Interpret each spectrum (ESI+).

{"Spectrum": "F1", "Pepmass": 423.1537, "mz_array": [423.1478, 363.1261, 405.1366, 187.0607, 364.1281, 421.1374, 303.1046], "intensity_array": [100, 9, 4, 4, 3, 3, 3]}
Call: C15H28NaO12+; most likely C15H28O12 as [M+Na]+. No structure assigned. This scan alone may not settle the call. Estimated probability 0.80. RT = 0.4 min.
Assigned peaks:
- 423.1478: precursor
- 405.1366: C15H26NaO11+ (H2O lost)
- 187.0607: C8H11O5+

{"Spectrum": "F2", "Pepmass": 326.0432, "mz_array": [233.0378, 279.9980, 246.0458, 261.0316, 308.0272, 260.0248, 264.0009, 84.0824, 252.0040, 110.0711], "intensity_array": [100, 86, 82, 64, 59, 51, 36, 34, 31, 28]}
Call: [M+H]+ of C11H11N5O3S2, probably Urothion, CSc1c(C(O)CO)sc2nc3nc(N)[nH]c(=O)c3nc12. Estimated probability 0.76. RT = 2.9 min.
Assigned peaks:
- 308.0272: C11H10N5O2S2+ (H2O lost)
- 264.0009: C9H6N5OS2+ (C2H6O2 lost)
- 110.0711: C5H8N3+
Candidates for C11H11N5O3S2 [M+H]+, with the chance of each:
- Urothion, CSc1c(C(O)CO)sc2nc3nc(N)[nH]c(=O)c3nc12: 0.76
- not listed: 0.24

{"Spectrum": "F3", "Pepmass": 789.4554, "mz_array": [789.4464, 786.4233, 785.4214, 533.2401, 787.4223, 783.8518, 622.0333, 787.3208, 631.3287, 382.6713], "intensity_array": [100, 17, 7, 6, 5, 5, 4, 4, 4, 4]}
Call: Ion formula probably C34H70NaO18+. This ion alone may not settle the call. RT = 3.8 min

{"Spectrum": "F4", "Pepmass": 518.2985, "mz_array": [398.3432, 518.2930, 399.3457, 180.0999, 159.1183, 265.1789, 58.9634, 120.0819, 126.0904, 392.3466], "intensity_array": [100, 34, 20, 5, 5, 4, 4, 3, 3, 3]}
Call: Ion formula probably C27H45NNaO5S+. RT = 4.4 min

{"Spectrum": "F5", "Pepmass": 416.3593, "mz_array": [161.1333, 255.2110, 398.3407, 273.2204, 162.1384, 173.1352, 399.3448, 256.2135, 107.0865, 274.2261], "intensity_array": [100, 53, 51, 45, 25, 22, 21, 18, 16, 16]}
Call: [M+H]+ of C27H45NO2, probably Tomatidine, CC1CCC2(NC1)OC1CC3C4CCC5CC(O)CCC5(C)C4CCC3(C)C1C2C. Likely class: Steroids and steroid derivatives. Estimated probability 0.86. RT = 5.3 min.
Assigned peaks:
- 398.3407: C27H44NO+ (H2O lost)
- 273.2204: C19H29O+ (C8H17NO lost)
- 255.2110: C19H27+ (C8H19NO2 lost)
- 161.1333: C12H17+
- 107.0865: C8H11+
Candidates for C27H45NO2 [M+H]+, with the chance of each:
- Tomatidine, CC1CCC2(NC1)OC1CC3C4CCC5CC(O)CCC5(C)C4CCC3(C)C1C2C: 0.86
- not listed: 0.14

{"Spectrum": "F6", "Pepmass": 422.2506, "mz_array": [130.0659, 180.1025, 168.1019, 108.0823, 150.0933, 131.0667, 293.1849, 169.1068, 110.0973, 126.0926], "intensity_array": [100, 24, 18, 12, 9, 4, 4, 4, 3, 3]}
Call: C25H32N3O3+; most likely C25H31N3O3 as [M+H]+. No structure assigned. Estimated probability 0.89. RT = 5.5 min.
Assigned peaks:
- 180.1025: C10H14NO2+
- 168.1019: C9H14NO2+
- 130.0659: C9H8N+

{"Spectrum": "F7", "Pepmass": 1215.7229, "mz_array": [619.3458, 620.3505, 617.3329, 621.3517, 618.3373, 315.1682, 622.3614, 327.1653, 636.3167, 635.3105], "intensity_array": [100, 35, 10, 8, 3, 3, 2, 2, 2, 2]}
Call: Ion formula probably C66H96N8NaO12+. This ion alone may not settle the call. Some main peaks are unassigned, so the spectrum may be mixed. RT = 5.7 min

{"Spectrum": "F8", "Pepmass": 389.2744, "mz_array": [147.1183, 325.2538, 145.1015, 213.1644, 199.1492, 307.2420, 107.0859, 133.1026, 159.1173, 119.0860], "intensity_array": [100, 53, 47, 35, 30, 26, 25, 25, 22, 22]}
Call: The ion is C24H37O4+. Likely class: Steroids and steroid derivatives. Estimated probability 1.00. RT = 6.1 min.
Assigned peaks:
- 325.2538: C23H33O+ (CH2O2 + H2O lost)
- 307.2420: C23H31+ (CH6O4 lost)
- 213.1644: C16H21+ (C8H16O4 lost)
- 199.1492: C15H19+ (C9H18O4 lost)
- 159.1173: C12H15+
- 145.1015: C11H13+
- 119.0860: C9H11+
- 107.0859: C8H11+

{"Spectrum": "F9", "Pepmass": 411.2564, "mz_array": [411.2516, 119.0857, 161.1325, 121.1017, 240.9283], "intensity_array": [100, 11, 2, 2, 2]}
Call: [M+Na]+ of C24H36O4; best candidate, uncertain: 3,12-Diketocholanic acid, CC(CCC(=O)O)C1CCC2C3CCC4CC(=O)CCC4(C)C3CC(=O)C12C. This ion alone may not settle the call. Estimated probability 0.61. RT = 6.1 min.
Assigned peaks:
- 411.2516: precursor
- 161.1325: C12H17+
- 121.1017: C9H13+
- 119.0857: C9H11+

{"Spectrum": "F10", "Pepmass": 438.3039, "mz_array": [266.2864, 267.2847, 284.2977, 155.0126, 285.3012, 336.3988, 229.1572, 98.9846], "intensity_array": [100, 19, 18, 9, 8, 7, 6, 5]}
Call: The ion is C21H45NO6P+. RT = 6.8 min

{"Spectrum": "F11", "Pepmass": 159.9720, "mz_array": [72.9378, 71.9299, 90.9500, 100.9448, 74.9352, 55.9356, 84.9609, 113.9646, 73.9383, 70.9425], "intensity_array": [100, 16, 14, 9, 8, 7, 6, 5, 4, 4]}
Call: Reads as inorganic or metal-containing ion. Estimated probability 0.80. RT = 13.5 min

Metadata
Source: Homo sapiens
Acquired on: maXis
Preparation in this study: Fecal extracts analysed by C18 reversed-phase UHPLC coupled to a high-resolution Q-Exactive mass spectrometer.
Material: feces
Clinical group: Crohn's disease
Project: IBD Severity Part 2 Human Samples
